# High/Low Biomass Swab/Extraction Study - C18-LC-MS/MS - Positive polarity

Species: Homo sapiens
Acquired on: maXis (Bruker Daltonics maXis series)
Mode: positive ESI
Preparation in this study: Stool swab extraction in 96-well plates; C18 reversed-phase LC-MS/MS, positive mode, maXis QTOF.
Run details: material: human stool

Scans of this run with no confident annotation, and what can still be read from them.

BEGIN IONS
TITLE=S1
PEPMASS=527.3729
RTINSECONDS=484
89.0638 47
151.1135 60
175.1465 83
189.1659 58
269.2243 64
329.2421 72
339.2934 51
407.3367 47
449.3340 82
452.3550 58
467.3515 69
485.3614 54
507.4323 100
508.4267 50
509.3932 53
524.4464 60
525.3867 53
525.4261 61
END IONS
The ion is C33H51O5+. This scan alone may not settle the call. Much of the strong signal is not assigned to this ion.

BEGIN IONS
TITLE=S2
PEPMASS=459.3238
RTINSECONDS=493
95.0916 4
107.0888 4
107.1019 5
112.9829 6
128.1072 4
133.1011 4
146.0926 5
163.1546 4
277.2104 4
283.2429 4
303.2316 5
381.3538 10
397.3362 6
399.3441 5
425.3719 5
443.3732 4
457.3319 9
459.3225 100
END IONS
Tentative composition C30H44NaO2+. This ion alone may not settle the call.

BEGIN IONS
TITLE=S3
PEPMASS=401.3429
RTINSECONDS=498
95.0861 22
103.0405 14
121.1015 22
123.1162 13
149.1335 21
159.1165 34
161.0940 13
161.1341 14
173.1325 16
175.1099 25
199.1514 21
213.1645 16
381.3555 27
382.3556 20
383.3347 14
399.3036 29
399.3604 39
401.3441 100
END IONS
Tentative composition C27H45O2+.
